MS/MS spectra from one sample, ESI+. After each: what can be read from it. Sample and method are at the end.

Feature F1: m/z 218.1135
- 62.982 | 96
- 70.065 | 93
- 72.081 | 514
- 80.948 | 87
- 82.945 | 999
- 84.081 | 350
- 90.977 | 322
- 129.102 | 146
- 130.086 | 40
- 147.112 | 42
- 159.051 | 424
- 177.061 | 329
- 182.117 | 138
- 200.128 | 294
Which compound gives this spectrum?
By mass alone: 129.102 C6H13N2O+, 84.081 C5H10N+, 72.081 C4H10N+, 70.065 C4H8N+. Commonly read as 84.081 (lysine or pipecolate immonium), though other structures fit. No formula scored well. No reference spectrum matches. Eluted at 0.2 min.

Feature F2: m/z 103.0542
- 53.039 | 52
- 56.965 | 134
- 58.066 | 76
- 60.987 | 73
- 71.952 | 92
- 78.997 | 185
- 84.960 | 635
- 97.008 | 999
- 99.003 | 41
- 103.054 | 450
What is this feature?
Ion formula C8H7+; adduct and structure open. Another ion of the same compound would help confirm this. Some main peaks are unassigned, so the spectrum may be mixed. Eluted at 2.7 min.

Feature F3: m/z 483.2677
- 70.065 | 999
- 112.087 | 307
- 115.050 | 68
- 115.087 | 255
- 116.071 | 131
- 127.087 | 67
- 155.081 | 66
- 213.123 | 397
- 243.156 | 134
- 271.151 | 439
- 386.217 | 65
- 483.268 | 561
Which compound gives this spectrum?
By mass alone: 127.087 C6H11N2O+, 116.071 C5H10NO2+, 115.087 C5H11N2O+, 115.050 C4H7N2O2+, 112.087 C5H10N3+, 70.065 C4H8N+. Commonly read as 70.065 (proline immonium), though other structures fit. No formula scored well. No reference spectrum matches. Eluted at 2.1 min.

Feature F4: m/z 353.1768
- 59.052 | 52
- 103.075 | 90
- 143.067 | 70
- 333.151 | 155
- 335.167 | 999 = C20H20FN4+ loss of H2O
- 336.169 | 108
- 353.177 | 334 = C20H22FN4O+ (precursor)
What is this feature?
Ion formula probably C20H22FN4O+. A better scan would help confirm this. Eluted at 6.5 min.

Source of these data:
Source: Homo sapiens
Acquired on: Q Exactive
Extract: 80% methanol
Material: saliva
Time: waking
Dataset: SEED - Saliva Dataset
MassIVE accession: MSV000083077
